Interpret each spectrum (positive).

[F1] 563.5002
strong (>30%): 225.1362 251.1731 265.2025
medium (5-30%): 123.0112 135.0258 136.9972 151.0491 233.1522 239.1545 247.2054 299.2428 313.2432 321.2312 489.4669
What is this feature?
Ion formula C36H67O4+; adduct and structure open. A better scan would help confirm this. Eluted at 1666 s.

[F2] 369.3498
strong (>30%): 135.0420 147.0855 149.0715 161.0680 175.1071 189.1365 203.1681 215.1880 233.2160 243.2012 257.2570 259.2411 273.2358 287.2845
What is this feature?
Ion formula probably C27H45+. A better scan would help confirm this. Some main peaks are unassigned, so the spectrum may be mixed. Eluted at 1669 s.

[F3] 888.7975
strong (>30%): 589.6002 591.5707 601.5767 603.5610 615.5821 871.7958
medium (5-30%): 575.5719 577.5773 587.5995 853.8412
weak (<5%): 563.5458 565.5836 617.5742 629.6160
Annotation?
Ion formula probably C56H106NO6+. Likely class: Glycerolipids. Confidence 0.76. Eluted at 1672 s.
Peaks:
  591.5707 = C39H75O3+
  601.5767 = C37H77O5+
  871.7958 = C56H105NO5+•

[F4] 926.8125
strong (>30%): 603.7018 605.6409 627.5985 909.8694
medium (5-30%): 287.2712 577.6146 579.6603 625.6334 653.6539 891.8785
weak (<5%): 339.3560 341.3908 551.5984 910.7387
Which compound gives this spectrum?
Ion formula probably C59H108NO6+. A better scan would help confirm this. Eluted at 1672 s.

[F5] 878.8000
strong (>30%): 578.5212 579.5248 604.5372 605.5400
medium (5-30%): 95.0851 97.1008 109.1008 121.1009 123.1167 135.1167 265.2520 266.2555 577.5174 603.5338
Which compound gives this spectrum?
Fragments with one fitting formula: 135.1167 C10H15+, 123.1167 C9H15+, 121.1009 C9H13+, 109.1008 C8H13+, 97.1008 C7H13+, 95.0851 C7H11+. Eluted at 1674 s.

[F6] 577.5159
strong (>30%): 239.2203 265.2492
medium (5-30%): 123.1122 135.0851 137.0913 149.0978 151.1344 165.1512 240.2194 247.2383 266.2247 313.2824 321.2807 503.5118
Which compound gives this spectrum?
Ion formula probably C37H69O4+. A better scan would help confirm this. Some main peaks are unassigned, so the spectrum may be mixed. Eluted at 1675 s.

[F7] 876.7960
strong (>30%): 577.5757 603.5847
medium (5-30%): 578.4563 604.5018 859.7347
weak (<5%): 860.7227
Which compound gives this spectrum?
Ion formula C55H106NO6+; adduct and structure open. A better scan would help confirm this. Eluted at 1677 s.

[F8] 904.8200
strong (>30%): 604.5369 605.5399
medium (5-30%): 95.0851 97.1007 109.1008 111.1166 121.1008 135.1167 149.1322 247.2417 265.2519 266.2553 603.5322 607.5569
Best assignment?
Ion formula C57H108NO6+; adduct and structure open. The selected precursor is its M+2 isotope peak. Eluted at 1679 s.

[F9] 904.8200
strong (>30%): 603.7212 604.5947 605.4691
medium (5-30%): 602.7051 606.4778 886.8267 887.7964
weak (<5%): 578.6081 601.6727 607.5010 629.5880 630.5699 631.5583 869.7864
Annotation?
Ion formula probably C57H108NO6+. The selected precursor is its M+2 isotope peak. Eluted at 1679 s.

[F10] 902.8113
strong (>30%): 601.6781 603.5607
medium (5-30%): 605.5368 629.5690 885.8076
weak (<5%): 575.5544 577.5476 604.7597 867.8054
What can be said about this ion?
Ion formula C57H108NO6+; adduct and structure open. A better scan would help confirm this. Eluted at 1683 s.

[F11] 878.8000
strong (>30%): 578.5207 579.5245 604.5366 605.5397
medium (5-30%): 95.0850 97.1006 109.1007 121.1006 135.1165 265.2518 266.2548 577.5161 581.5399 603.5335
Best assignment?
Fragments with one fitting formula: 135.1165 C10H15+, 121.1006 C9H13+, 109.1007 C8H13+, 97.1006 C7H13+, 95.0850 C7H11+. Eluted at 1683 s.

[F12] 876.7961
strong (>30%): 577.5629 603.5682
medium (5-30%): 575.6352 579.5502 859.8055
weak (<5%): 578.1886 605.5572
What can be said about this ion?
Ion formula probably C55H106NO6+. Eluted at 1685 s.

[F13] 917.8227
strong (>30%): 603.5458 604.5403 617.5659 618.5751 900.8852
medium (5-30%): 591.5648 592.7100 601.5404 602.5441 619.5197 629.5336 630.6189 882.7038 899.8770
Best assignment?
Ion formula probably C57H109N2O6+. This ion alone may not settle the call. Eluted at 1686 s.

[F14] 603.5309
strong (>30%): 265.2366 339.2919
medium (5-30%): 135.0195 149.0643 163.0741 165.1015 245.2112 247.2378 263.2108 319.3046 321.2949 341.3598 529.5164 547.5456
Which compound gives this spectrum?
Ion formula C39H71O4+; adduct and structure open. A better scan would help confirm this. Eluted at 1686 s.

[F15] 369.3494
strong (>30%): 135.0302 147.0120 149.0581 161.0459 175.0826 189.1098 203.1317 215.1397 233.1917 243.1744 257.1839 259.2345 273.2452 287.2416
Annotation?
Ion formula C27H45+; adduct and structure open. A better scan would help confirm this. Some main peaks are unassigned, so the spectrum may be mixed. Eluted at 1687 s.

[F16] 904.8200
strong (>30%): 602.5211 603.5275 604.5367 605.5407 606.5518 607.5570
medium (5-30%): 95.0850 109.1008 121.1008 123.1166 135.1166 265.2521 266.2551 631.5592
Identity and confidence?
Ion formula C57H108NO6+; adduct and structure open. The selected precursor is its M+2 isotope peak. Eluted at 1688 s.

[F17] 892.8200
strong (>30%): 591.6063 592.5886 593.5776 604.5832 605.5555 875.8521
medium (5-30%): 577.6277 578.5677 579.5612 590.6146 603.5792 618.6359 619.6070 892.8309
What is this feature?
Ion formula probably C56H108NO6+. The selected precursor is its M+2 isotope peak. Eluted at 1690 s.

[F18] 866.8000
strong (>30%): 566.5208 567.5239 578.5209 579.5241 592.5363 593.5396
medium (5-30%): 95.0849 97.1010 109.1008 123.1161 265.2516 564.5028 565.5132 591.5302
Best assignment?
Fragments with one fitting formula: 123.1161 C9H15+, 109.1008 C8H13+, 97.1010 C7H13+, 95.0849 C7H11+. Eluted at 1690 s.

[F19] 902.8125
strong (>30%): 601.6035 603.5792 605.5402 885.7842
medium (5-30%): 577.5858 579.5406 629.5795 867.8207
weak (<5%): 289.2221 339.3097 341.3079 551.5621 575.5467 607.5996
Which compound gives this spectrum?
Ion formula C57H108NO6+; adduct and structure open. A better scan would help confirm this. Eluted at 1693 s.

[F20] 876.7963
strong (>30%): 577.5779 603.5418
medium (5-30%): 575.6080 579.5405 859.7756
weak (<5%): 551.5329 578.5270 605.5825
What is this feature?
Ion formula probably C55H106NO6+. Confidence 0.68. Eluted at 1695 s.
Peaks:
  859.7756 = C55H103O6+ loss of NH3

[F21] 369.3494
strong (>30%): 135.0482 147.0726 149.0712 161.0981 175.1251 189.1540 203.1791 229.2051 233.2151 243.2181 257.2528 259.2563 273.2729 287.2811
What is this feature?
Ion formula probably C27H45+. A better scan would help confirm this. Some main peaks are unassigned, so the spectrum may be mixed. Eluted at 1697 s.

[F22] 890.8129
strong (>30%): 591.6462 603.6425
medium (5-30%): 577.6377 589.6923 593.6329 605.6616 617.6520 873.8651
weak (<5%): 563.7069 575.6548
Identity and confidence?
Ion formula C56H108NO6+; adduct and structure open. A better scan would help confirm this. Eluted at 1697 s.

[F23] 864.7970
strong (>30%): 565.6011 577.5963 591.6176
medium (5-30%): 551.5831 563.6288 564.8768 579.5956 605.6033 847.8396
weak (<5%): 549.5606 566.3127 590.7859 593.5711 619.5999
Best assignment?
Ion formula probably C54H106NO6+. A better scan would help confirm this. Eluted at 1698 s.

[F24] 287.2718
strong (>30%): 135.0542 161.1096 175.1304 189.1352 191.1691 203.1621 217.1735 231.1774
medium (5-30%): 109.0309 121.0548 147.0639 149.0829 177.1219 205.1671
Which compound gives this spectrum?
Ion formula C21H35+; adduct and structure open. A better scan would help confirm this. Some main peaks are unassigned, so the spectrum may be mixed. Eluted at 1701 s.

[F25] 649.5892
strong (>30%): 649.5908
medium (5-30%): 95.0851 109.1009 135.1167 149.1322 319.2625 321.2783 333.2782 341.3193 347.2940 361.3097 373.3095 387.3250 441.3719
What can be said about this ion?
Ion formula probably C45H77O2+. Confidence 0.77. Eluted at 1701 s.
Peaks:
  95.0851 = C7H11+
  109.1009 = C8H13+
  135.1167 = C10H15+
  149.1322 = C11H17+
  319.2625 = C21H35O2+
  321.2783 = C21H37O2+
  333.2782 = C22H37O2+
  341.3193 = C25H41+
  347.2940 = C23H39O2+
  361.3097 = C24H41O2+
  373.3095 = C25H41O2+
  387.3250 = C26H43O2+
  441.3719 = C30H49O2+
  649.5908 = C45H77O2+ (precursor)

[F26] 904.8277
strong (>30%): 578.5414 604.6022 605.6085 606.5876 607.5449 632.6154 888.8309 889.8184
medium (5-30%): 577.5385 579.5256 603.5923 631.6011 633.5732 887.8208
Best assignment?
Ion formula probably C57H110NO6+. Eluted at 1703 s.

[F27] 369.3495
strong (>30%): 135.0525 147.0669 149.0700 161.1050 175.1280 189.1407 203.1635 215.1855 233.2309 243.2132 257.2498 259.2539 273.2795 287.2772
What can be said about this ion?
Ion formula probably C27H45+. A better scan would help confirm this. Some main peaks are unassigned, so the spectrum may be mixed. Eluted at 1707 s.

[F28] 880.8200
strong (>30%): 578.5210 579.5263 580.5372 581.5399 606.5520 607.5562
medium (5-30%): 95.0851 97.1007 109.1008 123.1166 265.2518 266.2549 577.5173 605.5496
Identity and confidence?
Ion formula C55H108NO6+; adduct and structure open. The selected precursor is its M+2 isotope peak. Eluted at 1707 s.

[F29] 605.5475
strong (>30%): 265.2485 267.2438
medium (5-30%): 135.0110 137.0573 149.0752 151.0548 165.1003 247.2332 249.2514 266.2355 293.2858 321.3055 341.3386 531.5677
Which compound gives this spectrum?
Ion formula probably C39H73O4+. Eluted at 1710 s.

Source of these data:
Organism listed for the study: Homo sapiens
Instrument: LTQ Velos ETD
Run details: method: LC-MS/MS lipidomics positive mode
Data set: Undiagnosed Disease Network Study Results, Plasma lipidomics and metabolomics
